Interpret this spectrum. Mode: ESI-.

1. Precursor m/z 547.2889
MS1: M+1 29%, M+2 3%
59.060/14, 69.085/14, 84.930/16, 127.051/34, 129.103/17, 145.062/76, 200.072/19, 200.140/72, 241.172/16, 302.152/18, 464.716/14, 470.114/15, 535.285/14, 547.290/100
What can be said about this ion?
Unknown. Observed at 428 s. Collision energy 35.

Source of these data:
Species: Homo sapiens
Acquired on: Thermo Fusion Tribrid Orbitrap
Study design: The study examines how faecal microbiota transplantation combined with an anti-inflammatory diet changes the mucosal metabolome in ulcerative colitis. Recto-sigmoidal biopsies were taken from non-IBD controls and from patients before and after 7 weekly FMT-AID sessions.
Treatment: before FMT-AID
Clinical group: ulcerative colitis
Material: colon biopsy
Sample: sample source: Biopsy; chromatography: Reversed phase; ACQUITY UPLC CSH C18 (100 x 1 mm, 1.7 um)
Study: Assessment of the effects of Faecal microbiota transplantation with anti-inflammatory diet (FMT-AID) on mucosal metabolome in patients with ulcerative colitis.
